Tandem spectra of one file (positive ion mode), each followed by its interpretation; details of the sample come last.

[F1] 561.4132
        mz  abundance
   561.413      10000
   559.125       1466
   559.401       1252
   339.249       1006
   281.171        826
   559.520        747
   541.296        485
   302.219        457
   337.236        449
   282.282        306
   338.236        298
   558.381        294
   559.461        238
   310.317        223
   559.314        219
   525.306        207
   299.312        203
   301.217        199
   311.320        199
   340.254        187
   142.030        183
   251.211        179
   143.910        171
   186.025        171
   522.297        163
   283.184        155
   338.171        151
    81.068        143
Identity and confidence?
Best ion formula, uncertain: C32H58NaO6+. A better scan would help confirm this. Retention time: 326 s.

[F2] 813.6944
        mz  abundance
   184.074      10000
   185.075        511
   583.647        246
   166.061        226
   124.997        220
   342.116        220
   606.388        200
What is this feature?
Likely the lipid SM 42:2;O2 (C47H93N2O6P, [M+H]+). A better scan would help confirm this. (p = 0.79). Retention time: 319 s.

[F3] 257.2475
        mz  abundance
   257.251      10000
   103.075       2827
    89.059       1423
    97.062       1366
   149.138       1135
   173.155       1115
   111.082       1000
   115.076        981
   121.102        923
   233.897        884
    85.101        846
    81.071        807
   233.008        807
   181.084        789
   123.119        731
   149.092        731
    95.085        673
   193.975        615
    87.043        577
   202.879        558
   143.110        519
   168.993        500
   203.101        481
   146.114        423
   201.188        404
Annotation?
Likely formula C16H32O2 ([M+H]+, ion C16H33O2+). (p = 0.87). Retention time: 325 s.
Peaks: 81.071: C6H9+ (C10H24O2 lost); 85.101: C6H13+ (C10H20O2 lost); 87.043: C4H7O2+ (C12H26 lost); 95.085: C7H11+ (C9H22O2 lost); 103.075: C5H11O2+ (C11H22 lost); 111.082: C7H11O+ (C9H22O lost); 115.076: C6H11O2+ (C10H22 lost); 121.102: C9H13+ (C7H20O2 lost); 173.155: C10H21O2+ (C6H12 lost)

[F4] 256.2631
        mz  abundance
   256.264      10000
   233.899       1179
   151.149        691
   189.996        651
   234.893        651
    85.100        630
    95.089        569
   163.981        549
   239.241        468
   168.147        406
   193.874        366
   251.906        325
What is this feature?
Best ion formula, uncertain: C16H34NO+. Retention time: 308 s.

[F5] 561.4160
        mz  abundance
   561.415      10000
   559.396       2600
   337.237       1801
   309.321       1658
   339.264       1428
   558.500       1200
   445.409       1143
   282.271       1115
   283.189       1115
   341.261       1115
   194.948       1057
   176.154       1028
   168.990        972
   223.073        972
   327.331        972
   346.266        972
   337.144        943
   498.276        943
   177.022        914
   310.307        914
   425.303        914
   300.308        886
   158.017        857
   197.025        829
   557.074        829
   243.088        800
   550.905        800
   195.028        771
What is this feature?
Best ion formula, uncertain: C32H58NaO6+. A better scan would help confirm this. Retention time: 321 s.

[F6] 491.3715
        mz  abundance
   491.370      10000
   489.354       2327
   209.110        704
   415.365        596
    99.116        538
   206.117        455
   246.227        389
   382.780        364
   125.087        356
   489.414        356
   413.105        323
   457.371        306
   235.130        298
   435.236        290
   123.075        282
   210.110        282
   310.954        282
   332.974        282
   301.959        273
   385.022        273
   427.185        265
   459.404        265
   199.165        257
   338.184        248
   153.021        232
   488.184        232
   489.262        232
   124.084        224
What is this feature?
Best ion formula, uncertain: C30H51O5+. A better scan would help confirm this. Retention time: 327 s.

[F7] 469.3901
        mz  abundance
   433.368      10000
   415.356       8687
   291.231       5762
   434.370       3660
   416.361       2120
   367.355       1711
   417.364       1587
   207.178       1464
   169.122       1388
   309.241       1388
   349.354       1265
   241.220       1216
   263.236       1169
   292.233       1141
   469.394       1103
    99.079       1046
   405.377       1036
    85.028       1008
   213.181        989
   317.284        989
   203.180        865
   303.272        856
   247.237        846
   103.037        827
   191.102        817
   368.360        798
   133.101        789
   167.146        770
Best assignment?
Best ion formula, uncertain: C28H53O5+. (p = 0.74). Retention time: 325 s.
Peaks: 85.028: C4H5O2+; 99.079: C6H11O+; 103.037: C4H7O3+; 133.101: C10H13+; 169.122: C10H17O2+; 203.180: C15H23+; 263.236: C18H31O+; 309.241: C19H33O3+ (C9H20O2 lost); 367.355: C24H47O2+ (C4H6O3 lost); 405.377: C27H49O2+ (CH2O2 + H2O lost); 415.356: C28H47O2+ (3 H2O lost); 433.368: C28H49O3+ (2 H2O lost); 469.394: C28H53O5+ (precursor)

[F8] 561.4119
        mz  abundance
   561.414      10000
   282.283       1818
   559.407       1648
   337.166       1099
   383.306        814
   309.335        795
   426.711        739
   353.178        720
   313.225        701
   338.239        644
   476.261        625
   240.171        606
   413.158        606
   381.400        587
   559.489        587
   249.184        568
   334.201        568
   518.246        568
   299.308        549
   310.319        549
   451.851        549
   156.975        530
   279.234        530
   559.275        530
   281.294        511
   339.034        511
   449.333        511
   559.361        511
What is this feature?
Best ion formula, uncertain: C32H58NaO6+. A better scan would help confirm this. Retention time: 322 s.

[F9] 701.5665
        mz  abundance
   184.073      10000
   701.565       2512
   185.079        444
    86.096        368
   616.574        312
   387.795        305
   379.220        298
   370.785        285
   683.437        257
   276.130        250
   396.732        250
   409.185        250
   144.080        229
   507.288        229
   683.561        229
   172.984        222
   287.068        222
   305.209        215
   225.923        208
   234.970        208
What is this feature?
A weak lead: SM 34:2;O2, C39H77N2O6P, [M+H]+. A better scan would help confirm this. (p = 0.70). Retention time: 310 s.
Peaks: 184.073: C5H15NO4P+; 701.565: C39H78N2O6P+ (precursor)

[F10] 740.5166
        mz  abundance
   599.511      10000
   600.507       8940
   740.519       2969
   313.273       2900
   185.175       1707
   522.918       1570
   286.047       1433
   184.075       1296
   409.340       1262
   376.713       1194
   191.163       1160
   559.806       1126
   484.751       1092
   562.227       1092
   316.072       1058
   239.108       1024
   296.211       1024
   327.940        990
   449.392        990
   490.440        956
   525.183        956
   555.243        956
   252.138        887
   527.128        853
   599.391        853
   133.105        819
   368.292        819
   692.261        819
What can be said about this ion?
Best ion formula, uncertain: C41H75NO8P+. Class: Glycerophospholipids. (p = 0.75). Retention time: 321 s.
Peaks: 191.163: C10H23O3+; 239.108: C16H15O2+; 313.273: C19H37O3+; 409.340: C22H50O4P+; 490.440: C28H61NO3P+; 600.507: C35H71NO4P+ (C6H4O4 lost); 740.519: C41H75NO8P+ (precursor)

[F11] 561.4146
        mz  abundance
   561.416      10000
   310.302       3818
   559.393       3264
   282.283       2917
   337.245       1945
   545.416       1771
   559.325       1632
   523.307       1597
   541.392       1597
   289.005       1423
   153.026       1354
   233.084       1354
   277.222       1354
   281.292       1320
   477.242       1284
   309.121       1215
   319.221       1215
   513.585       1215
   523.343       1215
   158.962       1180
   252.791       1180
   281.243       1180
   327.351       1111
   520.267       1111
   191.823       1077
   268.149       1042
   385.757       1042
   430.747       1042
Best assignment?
Best ion formula, uncertain: C32H58NaO6+. A better scan would help confirm this. Some main peaks are unassigned, so the spectrum may be mixed. Retention time: 320 s.

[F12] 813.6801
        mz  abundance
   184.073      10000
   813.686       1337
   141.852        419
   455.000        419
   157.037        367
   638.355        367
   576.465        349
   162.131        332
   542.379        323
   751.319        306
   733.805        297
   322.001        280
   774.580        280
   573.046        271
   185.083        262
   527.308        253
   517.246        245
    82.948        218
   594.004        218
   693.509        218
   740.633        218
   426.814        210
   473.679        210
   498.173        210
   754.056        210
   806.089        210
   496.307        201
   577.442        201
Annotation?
Likely the lipid SM 42:2;O2 (C47H93N2O6P, [M+H]+). (p = 0.75). Retention time: 303 s.
Peaks: 184.073: C5H15NO4P+; 813.686: C47H94N2O6P+ (precursor)

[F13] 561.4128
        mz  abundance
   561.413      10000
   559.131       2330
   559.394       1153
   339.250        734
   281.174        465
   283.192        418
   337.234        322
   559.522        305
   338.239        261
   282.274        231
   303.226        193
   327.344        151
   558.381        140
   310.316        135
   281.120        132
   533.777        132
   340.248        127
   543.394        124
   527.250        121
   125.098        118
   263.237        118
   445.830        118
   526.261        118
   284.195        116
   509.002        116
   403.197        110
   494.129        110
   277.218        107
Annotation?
Best ion formula, uncertain: C32H58NaO6+. A better scan would help confirm this. Retention time: 326 s.

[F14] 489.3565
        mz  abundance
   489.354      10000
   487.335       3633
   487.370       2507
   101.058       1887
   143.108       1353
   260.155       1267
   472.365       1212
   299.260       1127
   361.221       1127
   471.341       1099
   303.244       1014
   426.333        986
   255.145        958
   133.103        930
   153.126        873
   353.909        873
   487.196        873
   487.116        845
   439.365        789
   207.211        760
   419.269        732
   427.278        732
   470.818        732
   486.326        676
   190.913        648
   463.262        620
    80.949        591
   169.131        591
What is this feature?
The ion is C30H49O5+. A better scan would help confirm this. Retention time: 308 s.

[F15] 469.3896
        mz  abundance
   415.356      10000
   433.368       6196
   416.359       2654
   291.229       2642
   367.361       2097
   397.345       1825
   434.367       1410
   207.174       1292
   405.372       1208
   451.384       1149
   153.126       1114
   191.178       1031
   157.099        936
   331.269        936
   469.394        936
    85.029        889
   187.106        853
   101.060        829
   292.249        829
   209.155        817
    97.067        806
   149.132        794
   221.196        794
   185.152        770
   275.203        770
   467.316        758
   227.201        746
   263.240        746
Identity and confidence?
Best ion formula, uncertain: C28H53O5+. (p = 0.66). Retention time: 326 s.
Peaks: 85.029: C4H5O2+; 101.060: C5H9O2+; 149.132: C11H17+; 153.126: C10H17O+; 185.152: C11H21O2+; 191.178: C14H23+; 207.174: C14H23O+; 209.155: C13H21O2+; 227.201: C14H27O2+; 367.361: C24H47O2+ (C4H6O3 lost); 397.345: C28H45O+ (H8O4 lost); 405.372: C27H49O2+ (CH2O2 + H2O lost); 415.356: C28H47O2+ (3 H2O lost); 433.368: C28H49O3+ (2 H2O lost); 469.394: C28H53O5+ (precursor)

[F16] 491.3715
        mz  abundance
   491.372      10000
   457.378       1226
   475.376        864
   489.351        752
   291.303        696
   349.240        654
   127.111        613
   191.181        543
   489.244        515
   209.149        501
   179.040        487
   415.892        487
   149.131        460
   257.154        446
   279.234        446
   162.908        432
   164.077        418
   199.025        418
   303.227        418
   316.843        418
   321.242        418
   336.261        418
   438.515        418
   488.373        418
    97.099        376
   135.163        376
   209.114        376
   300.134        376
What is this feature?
Best ion formula, uncertain: C30H51O5+. A better scan would help confirm this. Retention time: 325 s.

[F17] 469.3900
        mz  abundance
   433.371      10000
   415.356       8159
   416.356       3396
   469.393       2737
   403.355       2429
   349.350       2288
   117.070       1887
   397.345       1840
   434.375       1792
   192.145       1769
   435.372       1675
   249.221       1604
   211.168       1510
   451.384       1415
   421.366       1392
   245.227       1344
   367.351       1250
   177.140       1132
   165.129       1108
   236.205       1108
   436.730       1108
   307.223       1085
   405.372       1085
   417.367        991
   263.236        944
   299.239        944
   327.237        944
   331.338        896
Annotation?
Best ion formula, uncertain: C28H53O5+. (p = 0.66). Retention time: 323 s.
Peaks: 117.070: C9H9+; 165.129: C11H17O+; 211.168: C13H23O2+; 245.227: C18H29+; 249.221: C17H29O+; 263.236: C18H31O+; 331.338: C24H43+ (C4H10O5 lost); 349.350: C24H45O+ (C4H8O4 lost); 397.345: C28H45O+ (H8O4 lost); 403.355: C27H47O2+ (CH6O3 lost); 405.372: C27H49O2+ (CH2O2 + H2O lost); 415.356: C28H47O2+ (3 H2O lost); 421.366: C27H49O3+ (CH4O2 lost); 433.371: C28H49O3+ (2 H2O lost); 469.393: C28H53O5+ (precursor)

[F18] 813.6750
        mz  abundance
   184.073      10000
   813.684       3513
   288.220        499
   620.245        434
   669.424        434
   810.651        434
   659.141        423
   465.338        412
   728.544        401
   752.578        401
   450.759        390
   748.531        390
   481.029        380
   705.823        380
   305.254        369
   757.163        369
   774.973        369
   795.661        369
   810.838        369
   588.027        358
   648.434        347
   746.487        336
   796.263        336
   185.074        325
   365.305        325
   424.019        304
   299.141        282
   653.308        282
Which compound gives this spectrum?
Likely the lipid SM 42:2;O2 (C47H93N2O6P, [M+H]+). A better scan would help confirm this. (p = 0.80). Retention time: 304 s.
Peaks: 184.073: C5H15NO4P+; 465.338: C24H50O6P+; 813.684: C47H94N2O6P+ (precursor)

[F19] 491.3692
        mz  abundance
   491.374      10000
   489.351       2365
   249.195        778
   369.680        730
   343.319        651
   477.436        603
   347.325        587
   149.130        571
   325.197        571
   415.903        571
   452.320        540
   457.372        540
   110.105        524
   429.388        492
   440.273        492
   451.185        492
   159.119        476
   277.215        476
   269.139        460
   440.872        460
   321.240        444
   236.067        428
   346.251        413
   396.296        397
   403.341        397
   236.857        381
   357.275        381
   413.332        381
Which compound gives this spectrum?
Best ion formula, uncertain: C30H51O5+. A better scan would help confirm this. Retention time: 324 s.

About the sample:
Sample origin: Homo sapiens
Instrument: maXis
Preparation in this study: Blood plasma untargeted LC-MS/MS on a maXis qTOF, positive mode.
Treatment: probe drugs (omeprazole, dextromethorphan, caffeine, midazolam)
Time: 240 min after dosing
Clinical group: after antibiotics
Material: blood plasma
Method: LC-MS/MS positive mode maXis
Data set: INN - Drug Metabolism Blood
Repository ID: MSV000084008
